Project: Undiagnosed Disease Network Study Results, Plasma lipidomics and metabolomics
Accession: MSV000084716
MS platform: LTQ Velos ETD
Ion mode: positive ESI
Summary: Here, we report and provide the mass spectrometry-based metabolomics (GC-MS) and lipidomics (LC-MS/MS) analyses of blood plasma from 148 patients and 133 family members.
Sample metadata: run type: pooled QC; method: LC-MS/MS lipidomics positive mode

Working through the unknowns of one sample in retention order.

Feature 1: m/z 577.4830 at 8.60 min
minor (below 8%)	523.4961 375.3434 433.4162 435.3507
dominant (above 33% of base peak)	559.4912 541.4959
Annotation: Ion formula C36H65O5+; adduct and structure open. A better scan would help confirm this. Some main peaks are unassigned, so the spectrum may be mixed.

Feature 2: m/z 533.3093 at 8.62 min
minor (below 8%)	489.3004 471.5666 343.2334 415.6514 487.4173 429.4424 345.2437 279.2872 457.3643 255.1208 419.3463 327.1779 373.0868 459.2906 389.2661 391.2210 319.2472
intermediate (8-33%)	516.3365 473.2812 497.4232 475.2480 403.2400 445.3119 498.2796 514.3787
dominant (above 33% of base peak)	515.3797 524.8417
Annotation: Ion formula probably C28H46NaO8+. A better scan would help confirm this.

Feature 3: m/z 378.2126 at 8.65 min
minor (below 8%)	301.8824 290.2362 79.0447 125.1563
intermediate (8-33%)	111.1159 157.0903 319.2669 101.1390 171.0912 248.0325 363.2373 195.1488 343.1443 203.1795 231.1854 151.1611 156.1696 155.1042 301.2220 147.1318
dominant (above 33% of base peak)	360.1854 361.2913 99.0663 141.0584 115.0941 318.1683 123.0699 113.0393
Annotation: Ion formula probably C17H32NO8+. A better scan would help confirm this.

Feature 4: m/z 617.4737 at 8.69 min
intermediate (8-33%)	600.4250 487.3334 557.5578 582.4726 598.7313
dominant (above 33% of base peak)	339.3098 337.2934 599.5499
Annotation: Ion formula probably C36H66NaO6+. A better scan would help confirm this.

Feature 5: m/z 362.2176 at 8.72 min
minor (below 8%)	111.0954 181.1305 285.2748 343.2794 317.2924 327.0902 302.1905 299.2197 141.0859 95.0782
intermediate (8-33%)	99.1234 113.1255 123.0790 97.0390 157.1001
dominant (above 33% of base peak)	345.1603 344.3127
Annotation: Ion formula C17H32NO7+; adduct and structure open. A better scan would help confirm this.

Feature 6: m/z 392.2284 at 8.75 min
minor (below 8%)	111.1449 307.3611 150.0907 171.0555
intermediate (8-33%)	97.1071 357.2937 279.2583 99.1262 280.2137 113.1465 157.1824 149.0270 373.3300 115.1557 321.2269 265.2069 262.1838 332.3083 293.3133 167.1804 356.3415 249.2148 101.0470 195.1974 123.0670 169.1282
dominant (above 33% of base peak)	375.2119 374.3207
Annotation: Ion formula probably C18H34NO8+. A better scan would help confirm this.

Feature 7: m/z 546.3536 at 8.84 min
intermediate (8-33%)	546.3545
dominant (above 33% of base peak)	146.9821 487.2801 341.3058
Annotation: Probably LPC 18:0, C26H54NO7P, as [M+Na]+.
Peak assignments: 146.9821 = C2H5NaO4P+ | 341.3058 = C21H41O3+ | 487.2801 = C23H45NaO7P+ loss of C3H9N | 546.3545 = C26H54NNaO7P+ precursor

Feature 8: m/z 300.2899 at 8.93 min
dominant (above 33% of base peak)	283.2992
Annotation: Ion formula C18H38NO2+; adduct and structure open. A better scan would help confirm this. Some main peaks are unassigned, so the spectrum may be mixed.

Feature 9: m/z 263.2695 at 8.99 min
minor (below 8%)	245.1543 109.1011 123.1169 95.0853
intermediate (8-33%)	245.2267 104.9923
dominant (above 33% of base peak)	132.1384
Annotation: Ion formula probably C14H35N2O2+.
Peak assignments: 95.0853 = C7H11+ | 109.1011 = C8H13+ | 123.1169 = C9H15+ | 132.1384 = C7H18NO+

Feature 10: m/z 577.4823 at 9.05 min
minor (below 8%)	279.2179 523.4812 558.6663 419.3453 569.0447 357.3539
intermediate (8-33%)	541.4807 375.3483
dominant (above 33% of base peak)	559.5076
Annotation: Ion formula C36H65O5+; adduct and structure open. A better scan would help confirm this.

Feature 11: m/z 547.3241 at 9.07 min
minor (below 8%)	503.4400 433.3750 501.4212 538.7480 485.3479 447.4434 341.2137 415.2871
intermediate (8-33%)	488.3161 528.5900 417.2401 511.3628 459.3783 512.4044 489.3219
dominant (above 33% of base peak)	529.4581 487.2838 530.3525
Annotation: Ion formula probably C29H48NaO8+.

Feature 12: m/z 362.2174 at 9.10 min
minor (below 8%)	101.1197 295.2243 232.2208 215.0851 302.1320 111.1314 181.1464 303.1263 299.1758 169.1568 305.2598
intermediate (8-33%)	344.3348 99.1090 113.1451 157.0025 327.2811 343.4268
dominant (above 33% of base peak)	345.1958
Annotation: Ion formula C17H32NO7+; adduct and structure open. A better scan would help confirm this.

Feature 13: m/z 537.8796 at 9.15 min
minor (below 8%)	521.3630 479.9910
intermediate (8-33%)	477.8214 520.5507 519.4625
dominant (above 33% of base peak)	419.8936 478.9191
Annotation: Reads as inorganic or metal-containing ion.

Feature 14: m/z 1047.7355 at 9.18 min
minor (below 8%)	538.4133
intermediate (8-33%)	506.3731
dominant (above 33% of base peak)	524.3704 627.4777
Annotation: Ion formula C52H109N2O14P2+; adduct and structure open. A better scan would help confirm this. Some main peaks are unassigned, so the spectrum may be mixed.

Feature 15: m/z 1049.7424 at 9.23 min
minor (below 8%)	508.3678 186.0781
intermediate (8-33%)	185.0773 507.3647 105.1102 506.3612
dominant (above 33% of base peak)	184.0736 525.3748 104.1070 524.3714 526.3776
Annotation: Ion formula C52H109N2O14P2+; adduct and structure open. The selected precursor is its M+2 isotope peak.

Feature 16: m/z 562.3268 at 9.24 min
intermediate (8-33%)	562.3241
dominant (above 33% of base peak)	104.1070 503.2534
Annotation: Tentatively the lipid LPC 18:0 (C26H54NO7P, [M+K]+).
Peak assignments: 104.1070 = C5H14NO+ | 503.2534 = C23H45KO7P+ loss of C3H9N | 562.3241 = C26H54KNO7P+ precursor

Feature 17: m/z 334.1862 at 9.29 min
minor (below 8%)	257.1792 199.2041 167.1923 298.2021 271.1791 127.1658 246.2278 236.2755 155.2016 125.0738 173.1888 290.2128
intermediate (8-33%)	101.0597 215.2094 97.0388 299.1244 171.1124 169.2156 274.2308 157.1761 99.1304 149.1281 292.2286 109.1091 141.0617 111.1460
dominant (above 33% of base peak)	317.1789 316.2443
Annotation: Low-mass fragments fit 149.1281 C6H17N2O2+, 101.0597 C5H9O2+. Formula: undetermined. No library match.

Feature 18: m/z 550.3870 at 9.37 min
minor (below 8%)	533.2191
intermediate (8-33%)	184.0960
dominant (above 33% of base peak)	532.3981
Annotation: Ion formula probably C28H57NO7P+. Some main peaks are unassigned, so the spectrum may be mixed.

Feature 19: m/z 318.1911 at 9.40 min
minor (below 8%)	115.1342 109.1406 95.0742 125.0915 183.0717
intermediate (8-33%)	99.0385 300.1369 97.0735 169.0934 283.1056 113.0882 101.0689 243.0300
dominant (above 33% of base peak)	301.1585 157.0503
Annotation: Ion formula probably C15H28NO6+. A better scan would help confirm this. Some main peaks are unassigned, so the spectrum may be mixed.
